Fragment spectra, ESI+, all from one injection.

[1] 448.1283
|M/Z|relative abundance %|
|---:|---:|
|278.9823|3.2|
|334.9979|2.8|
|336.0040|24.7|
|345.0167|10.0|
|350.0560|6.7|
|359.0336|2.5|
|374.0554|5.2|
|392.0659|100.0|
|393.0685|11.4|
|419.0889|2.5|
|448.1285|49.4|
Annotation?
Mass differences fit C4H8 to 392.0659. Formula: undetermined. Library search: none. RT 12.2 min.

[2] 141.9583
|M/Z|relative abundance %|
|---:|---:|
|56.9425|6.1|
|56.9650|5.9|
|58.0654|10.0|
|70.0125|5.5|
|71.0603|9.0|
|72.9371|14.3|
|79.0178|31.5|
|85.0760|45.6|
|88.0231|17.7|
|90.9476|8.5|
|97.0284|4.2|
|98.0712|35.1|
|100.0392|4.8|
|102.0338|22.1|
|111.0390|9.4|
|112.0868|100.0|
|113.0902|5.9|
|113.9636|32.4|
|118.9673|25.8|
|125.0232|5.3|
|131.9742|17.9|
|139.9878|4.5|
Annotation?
Probably not a sample metabolite as such: iron adduct ion, FeC3H4NO2+. This scan alone may not settle the call. RT 12.2 min.

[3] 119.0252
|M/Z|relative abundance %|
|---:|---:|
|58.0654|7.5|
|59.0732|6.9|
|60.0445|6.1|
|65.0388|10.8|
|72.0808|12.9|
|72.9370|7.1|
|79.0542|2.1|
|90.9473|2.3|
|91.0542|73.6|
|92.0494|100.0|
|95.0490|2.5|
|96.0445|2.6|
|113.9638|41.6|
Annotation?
Formula: undetermined. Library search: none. RT 12.2 min.

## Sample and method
Instrument: Q Exactive
Study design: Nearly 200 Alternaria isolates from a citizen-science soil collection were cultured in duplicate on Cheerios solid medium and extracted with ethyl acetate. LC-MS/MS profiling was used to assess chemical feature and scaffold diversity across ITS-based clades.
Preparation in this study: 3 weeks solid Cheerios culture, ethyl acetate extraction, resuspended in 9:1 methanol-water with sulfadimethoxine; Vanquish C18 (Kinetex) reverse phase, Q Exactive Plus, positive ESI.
Extract: ethyl acetate
Run type: standard
Method: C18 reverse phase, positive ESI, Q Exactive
Dataset: Chemical and Genetic Fungal Diversity
